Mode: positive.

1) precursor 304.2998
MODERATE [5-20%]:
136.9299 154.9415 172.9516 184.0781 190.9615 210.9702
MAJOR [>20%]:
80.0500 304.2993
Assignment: The ion is C21H38N+. Observed at 7.4 min.

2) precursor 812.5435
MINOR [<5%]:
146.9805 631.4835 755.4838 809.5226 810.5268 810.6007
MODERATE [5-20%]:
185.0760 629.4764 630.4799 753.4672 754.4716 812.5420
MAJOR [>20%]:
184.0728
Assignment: Best ion formula, uncertain: C42H80NNaO10P+. Class: Glycerophospholipids. (p = 0.62). Observed at 8.4 min.
Assigned peaks: m/z 753.4672 C39H71NaO10P+; m/z 812.5420 C42H80NNaO10P+ (precursor)

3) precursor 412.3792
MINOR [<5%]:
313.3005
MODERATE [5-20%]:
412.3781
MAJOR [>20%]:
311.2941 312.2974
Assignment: Best ion formula, uncertain: C25H50NO3+. (p = 0.74). Observed at 7.9 min.
Assigned peaks: m/z 311.2941 C20H39O2+; m/z 412.3781 C25H50NO3+ (precursor)
Ranked candidates for C25H50NO3 [M]+: 2-(4-methylmorpholin-4-ium-4-yl)ethyl octadecanoate, CCCCCCCCCCCCCCCCCC(=O)OCC[N+]1(C)CCOCC1 (24%); other (76%)

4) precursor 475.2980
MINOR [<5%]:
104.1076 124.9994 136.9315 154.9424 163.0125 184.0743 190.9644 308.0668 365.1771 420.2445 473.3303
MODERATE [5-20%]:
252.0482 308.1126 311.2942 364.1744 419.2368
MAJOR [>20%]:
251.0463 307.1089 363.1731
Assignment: Likely formula C28H43O4P ([M+H]+, ion C28H44O4P+). Class: Organic phosphoric acids and derivatives. (p = 0.90). Observed at 7.7 min.
Assigned peaks: m/z 251.0463 C12H12O4P+; m/z 307.1089 C16H20O4P+
Ranked candidates for C28H43O4P [M+H]+: bis(2,4-ditert-butylphenyl) hydrogen phosphate, CC(C)(C)c1ccc(OP(=O)(O)Oc2ccc(C(C)(C)C)cc2C(C)(C)C)c(C(C)(C)C)c1 (30%); bis(2,6-ditert-butylphenyl) hydrogen phosphate, CC(C)(C)c1cccc(C(C)(C)C)c1OP(=O)(O)Oc1c(C(C)(C)C)cccc1C(C)(C)C (7%); CC(C)(C)CC(C)(C)c1ccc(OP(=O)(O)Oc2ccc(C(C)(C)CC(C)(C)C)cc2)cc1 (4%); bis(3,5-ditert-butylphenyl) hydrogen phosphate, CC(C)(C)c1cc(OP(=O)(O)Oc2cc(C(C)(C)C)cc(C(C)(C)C)c2)cc(C(C)(C)C)c1 (3%); other (56%)

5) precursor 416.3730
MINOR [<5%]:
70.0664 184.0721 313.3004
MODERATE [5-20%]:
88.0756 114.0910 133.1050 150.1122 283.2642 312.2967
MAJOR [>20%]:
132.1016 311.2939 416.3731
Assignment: [M+H]+ of C24H49NO4; a weak lead is CCCCCCCCCCCCCCCCCC(=O)OCCN(CCO)CCO or something close to it. Class: Fatty Acyls. (p = 0.63). Observed at 7.4 min.
Assigned peaks: m/z 88.0756 C4H10NO+; m/z 114.0910 C6H12NO+; m/z 132.1016 C6H14NO2+; m/z 150.1122 C6H16NO3+; m/z 311.2939 C20H39O2+; m/z 416.3731 C24H50NO4+ (precursor)
Ranked candidates for C24H49NO4 [M+H]+: CCCCCCCCCCCCCCCCCC(=O)OCCN(CCO)CCO (63%); other (37%)

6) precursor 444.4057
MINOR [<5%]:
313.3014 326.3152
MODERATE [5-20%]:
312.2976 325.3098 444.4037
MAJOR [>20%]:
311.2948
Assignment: Best ion formula, uncertain: C26H54NO4+. (p = 0.68). Observed at 7.9 min.
Assigned peaks: m/z 311.2948 C20H39O2+; m/z 325.3098 C21H41O2+; m/z 444.4037 C26H54NO4+ (precursor)
Ranked candidates for C26H54NO4 [M]+: CCCCCCCCCCCCCCCCCC(=O)OCC[N+](C)(C)CCOCCO (in silico) (11%); other (89%)

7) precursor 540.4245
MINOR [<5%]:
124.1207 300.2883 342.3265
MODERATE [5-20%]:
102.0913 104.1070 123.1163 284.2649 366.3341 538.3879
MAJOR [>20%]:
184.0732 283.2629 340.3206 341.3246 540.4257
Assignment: By mass alone: 123.1163 C9H15+, 104.1070 C5H14NO+, 102.0913 C5H12NO+. No formula scored well. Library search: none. Observed at 7.4 min.

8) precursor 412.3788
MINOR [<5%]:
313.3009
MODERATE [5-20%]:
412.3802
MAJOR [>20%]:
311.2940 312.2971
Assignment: Best ion formula, uncertain: C25H50NO3+. (p = 0.74). Observed at 7.8 min.
Assigned peaks: m/z 311.2940 C20H39O2+; m/z 412.3802 C25H50NO3+ (precursor)
Ranked candidates for C25H50NO3 [M]+: 2-(4-methylmorpholin-4-ium-4-yl)ethyl octadecanoate, CCCCCCCCCCCCCCCCCC(=O)OCC[N+]1(C)CCOCC1 (24%); other (76%)

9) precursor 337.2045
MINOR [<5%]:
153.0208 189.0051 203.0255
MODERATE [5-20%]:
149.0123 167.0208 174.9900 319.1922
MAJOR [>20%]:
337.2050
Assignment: Best ion formula, uncertain: C19H30ClN2O+. This scan alone may not settle the call. Observed at 8.0 min.

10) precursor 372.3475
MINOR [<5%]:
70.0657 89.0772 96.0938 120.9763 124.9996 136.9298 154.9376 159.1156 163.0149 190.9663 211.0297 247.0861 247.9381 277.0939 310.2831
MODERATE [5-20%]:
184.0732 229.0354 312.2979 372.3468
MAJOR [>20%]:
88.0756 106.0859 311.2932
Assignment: Likely formula C22H45NO3 ([M+H]+, ion C22H46NO3+). This scan alone may not settle the call. (p = 0.74). Observed at 7.4 min.
Assigned peaks: m/z 88.0756 C4H10NO+; m/z 106.0859 C4H12NO2+; m/z 311.2932 C20H39O2+; m/z 372.3468 C22H46NO3+ (precursor)
Ranked candidates for C22H45NO3 [M+H]+: N,N-bis(2-hydroxyethyl)octadecanamide, CCCCCCCCCCCCCCCCCC(=O)N(CCO)CCO (19%); 2-(2-aminoethoxy)ethyl octadecanoate, CCCCCCCCCCCCCCCCCC(=O)OCCOCCN (4%); other (77%)

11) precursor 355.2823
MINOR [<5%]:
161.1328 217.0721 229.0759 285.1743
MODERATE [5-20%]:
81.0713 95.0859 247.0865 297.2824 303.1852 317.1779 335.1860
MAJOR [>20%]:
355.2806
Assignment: By mass alone: 95.0859 C7H11+. No formula scored well. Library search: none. Observed at 7.6 min.

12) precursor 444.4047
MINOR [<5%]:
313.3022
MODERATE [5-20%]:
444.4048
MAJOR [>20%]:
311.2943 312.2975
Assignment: Best ion formula, uncertain: C26H54NO4+. (p = 0.68). Observed at 8.0 min.
Assigned peaks: m/z 311.2943 C20H39O2+; m/z 444.4048 C26H54NO4+ (precursor)
Ranked candidates for C26H54NO4 [M]+: CCCCCCCCCCCCCCCCCC(=O)OCC[N+](C)(C)CCOCCO (in silico) (11%); other (89%)

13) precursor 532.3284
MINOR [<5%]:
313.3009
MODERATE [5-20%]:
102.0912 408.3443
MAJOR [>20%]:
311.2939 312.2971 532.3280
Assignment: By mass alone: 102.0912 C5H12NO+. Ranked ion formulas (unconfirmed): C25H51NNaO7S+ 0.10. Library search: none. Observed at 7.5 min.

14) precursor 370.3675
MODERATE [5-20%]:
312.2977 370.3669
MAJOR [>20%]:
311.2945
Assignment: [M]+ of C23H48NO2; probably Choline stearate, CCCCCCCCCCCCCCCCCC(=O)OCC[N+](C)(C)C or a near isomer. Class: Organonitrogen compounds. (p = 0.80). Observed at 8.1 min.
Assigned peaks: m/z 311.2945 C20H39O2+; m/z 370.3669 C23H48NO2+ (precursor)
Ranked candidates for C23H48NO2 [M]+: Choline stearate, CCCCCCCCCCCCCCCCCC(=O)OCC[N+](C)(C)C (80%); other (20%)

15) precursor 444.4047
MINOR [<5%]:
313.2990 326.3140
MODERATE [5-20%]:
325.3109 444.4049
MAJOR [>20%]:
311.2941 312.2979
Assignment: Best ion formula, uncertain: C26H54NO4+. (p = 0.68). Observed at 7.9 min.
Assigned peaks: m/z 311.2941 C20H39O2+; m/z 325.3109 C21H41O2+; m/z 444.4049 C26H54NO4+ (precursor)
Ranked candidates for C26H54NO4 [M]+: CCCCCCCCCCCCCCCCCC(=O)OCC[N+](C)(C)CCOCCO (in silico) (11%); other (89%)

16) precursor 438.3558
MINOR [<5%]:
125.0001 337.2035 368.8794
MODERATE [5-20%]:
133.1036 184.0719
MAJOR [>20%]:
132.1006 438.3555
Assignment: Best ion formula, uncertain: C24H49NNaO4+. This scan alone may not settle the call. Observed at 7.4 min.

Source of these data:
Sample origin: Mus musculus
MS platform: impact
Preparation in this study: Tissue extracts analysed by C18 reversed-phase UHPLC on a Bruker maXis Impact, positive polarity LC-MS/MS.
Sample: method: C18 RP-UHPLC positive maXis Impact; material: vagina
